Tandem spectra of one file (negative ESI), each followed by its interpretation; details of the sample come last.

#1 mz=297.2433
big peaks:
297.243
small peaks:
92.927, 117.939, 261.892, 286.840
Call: Tentative composition C18H33O3-. RT = 17.2 min CE 25.

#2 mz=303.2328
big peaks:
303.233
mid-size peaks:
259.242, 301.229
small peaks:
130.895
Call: Tentative composition C20H31O2-. Possibly formed in the source. RT = 17.3 min CE 25.

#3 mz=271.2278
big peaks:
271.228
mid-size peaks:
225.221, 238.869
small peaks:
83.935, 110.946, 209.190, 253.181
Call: Tentative composition C16H31O3-. A better scan would help confirm this. RT = 17.2 min CE 25.

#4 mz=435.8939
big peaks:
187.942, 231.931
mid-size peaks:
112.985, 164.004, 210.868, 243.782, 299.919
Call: Likely inorganic or metal-containing ion. RT = 17.3 min CE 25.

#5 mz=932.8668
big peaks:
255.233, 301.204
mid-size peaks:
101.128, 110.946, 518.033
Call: Tentative composition C59H114NO6-. A better scan would help confirm this. RT = 17.2 min CE 25.
Peak formulas, by exact mass: 255.233 C16H31O2-; 301.204 C19H27NO2-•
Ranked candidates for C59H115NO6 [M-H]-: CCCCCCCCC=CCCCCCCCC(=O)OCCCCCCCCCCCCCCCCCCCCCCC(=O)NC(CO)C(O)C(O)CCCCCCCCCCCCCC, p=0.10; none of these, p=0.90

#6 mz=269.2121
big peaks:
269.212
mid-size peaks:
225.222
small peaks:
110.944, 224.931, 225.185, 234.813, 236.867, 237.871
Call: Tentative composition C16H29O3-. RT = 17.2 min CE 25.

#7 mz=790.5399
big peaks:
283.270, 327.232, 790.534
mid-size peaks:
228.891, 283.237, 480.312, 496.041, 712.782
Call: Ion formula C45H77NO8P-; adduct and structure open. A better scan would help confirm this. RT = 17.3 min CE 25.

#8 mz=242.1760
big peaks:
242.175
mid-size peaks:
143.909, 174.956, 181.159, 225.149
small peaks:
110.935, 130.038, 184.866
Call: Tentative composition C13H24NO3-. A better scan would help confirm this. RT = 17.2 min CE 25.

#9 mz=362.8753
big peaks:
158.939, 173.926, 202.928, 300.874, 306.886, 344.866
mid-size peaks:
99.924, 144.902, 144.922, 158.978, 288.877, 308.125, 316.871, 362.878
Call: Likely inorganic or metal-containing ion. RT = 17.2 min CE 25.

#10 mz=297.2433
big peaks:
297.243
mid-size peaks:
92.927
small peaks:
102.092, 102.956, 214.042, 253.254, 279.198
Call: Tentative composition C18H33O3-. A better scan would help confirm this. RT = 17.3 min CE 25.

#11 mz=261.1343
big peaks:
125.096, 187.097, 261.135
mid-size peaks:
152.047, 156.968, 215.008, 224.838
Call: Tentative composition C12H21O6-. The spectrum may be mixed. RT = 17.2 min CE 25.
Peak formulas, by exact mass: 125.096 C8H13O- (loss of C4H8O5); 187.097 C9H15O4- (loss of C3H6O2); 261.135 C12H21O6- precursor

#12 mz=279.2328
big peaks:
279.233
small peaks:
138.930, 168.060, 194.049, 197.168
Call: Tentative composition C18H31O2-. Possibly formed in the source. RT = 17.3 min CE 25.

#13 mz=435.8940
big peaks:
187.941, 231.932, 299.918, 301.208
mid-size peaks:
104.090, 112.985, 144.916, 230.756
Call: Likely inorganic or metal-containing ion. RT = 17.2 min CE 25.

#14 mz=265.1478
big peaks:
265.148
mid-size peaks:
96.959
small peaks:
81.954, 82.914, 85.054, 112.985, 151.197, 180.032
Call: Tentative composition C12H25O4S-. A better scan would help confirm this. RT = 17.2 min CE 25.

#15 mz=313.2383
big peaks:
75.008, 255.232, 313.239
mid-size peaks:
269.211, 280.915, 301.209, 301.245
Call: C18H33O4-; most likely C18H34O4 as [M-H]-. No structure assigned. RT = 17.2 min CE 25.

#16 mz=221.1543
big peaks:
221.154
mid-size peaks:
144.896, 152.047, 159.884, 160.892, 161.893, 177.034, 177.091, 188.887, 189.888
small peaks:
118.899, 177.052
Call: Ion formula C14H21O2-; adduct and structure open. Possibly formed in the source. The spectrum may be mixed. RT = 17.3 min CE 25.

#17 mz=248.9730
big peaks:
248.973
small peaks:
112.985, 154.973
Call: Likely inorganic or metal-containing ion. A better scan would help confirm this. RT = 17.3 min CE 25.

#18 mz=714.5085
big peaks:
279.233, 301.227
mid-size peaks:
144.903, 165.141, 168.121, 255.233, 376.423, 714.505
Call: Tentatively the lipid PE 34:2 (C39H74NO8P, [M-H]-). RT = 17.3 min CE 25.
Peak formulas, by exact mass: 255.233 C16H31O2-; 279.233 C18H31O2-; 714.505 C39H73NO8P- precursor

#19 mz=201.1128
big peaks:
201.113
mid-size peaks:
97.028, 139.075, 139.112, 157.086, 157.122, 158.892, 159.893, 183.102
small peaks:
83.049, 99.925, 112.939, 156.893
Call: Tentative composition C10H17O4-. The call may need more than this one scan. The spectrum may be mixed. RT = 17.3 min CE 25.

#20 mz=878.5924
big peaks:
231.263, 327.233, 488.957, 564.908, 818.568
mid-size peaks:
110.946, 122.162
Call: Tentative composition C49H85NO10P-. Likely class: Glycerophospholipids. RT = 17.3 min CE 25.
Peak formulas, by exact mass: 327.233 C22H31O2-; 818.568 C47H81NO8P- (loss of C2H4O2)

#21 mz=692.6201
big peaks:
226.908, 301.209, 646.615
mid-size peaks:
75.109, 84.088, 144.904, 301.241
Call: Tentative composition C43H82NO5-. Much of the strong signal is not assigned to this ion. RT = 17.2 min CE 25.

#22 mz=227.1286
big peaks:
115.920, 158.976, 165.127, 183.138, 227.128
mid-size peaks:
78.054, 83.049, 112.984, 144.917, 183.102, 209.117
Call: Ion formula C12H19O4-; adduct and structure open. A better scan would help confirm this. The spectrum may be mixed. RT = 17.3 min CE 25.

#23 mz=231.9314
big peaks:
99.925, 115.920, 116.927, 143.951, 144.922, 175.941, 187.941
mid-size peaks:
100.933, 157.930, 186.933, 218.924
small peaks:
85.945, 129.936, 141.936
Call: Likely inorganic or metal-containing ion. RT = 17.2 min CE 25.

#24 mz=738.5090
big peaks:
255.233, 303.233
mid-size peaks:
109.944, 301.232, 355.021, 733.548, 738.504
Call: C41H73NO8P-; most likely C41H74NO8P as [M-H]-. No structure assigned. Likely class: Glycerophospholipids. RT = 17.2 min CE 25.
Peak formulas, by exact mass: 255.233 C16H31O2-; 303.233 C20H31O2-; 738.504 C41H73NO8P- precursor

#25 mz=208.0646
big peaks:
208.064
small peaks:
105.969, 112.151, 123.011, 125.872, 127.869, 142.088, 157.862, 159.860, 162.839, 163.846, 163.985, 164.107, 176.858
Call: Likely inorganic or metal-containing ion. RT = 17.2 min CE 25.

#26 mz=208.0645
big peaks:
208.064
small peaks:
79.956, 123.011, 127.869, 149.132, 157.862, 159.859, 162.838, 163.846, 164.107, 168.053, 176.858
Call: Likely inorganic or metal-containing ion. RT = 17.3 min CE 25.

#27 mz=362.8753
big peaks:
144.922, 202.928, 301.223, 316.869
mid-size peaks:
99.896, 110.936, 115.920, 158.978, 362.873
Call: Likely inorganic or metal-containing ion. RT = 17.3 min CE 25.

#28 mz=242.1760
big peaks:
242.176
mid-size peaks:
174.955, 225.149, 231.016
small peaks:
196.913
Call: Tentative composition C13H24NO3-. A better scan would help confirm this. RT = 17.3 min CE 25.

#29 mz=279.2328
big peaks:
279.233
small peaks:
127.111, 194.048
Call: Tentative composition C18H31O2-. A better scan would help confirm this. RT = 17.2 min CE 25.

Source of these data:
Organism or sample type: Mus musculus
Mass spectrometer: Thermo Q Exactive Plus Orbitrap
Study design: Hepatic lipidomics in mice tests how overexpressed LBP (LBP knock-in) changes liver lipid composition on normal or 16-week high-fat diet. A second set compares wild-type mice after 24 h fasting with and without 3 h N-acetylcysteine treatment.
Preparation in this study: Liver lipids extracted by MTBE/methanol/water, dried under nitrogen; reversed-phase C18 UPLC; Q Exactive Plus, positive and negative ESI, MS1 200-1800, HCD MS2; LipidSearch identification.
Sample metadata: genotype: wild type; treatment: 24 h fasting, no NAC; material: liver; method: negative mode, reversed phase C18
Title: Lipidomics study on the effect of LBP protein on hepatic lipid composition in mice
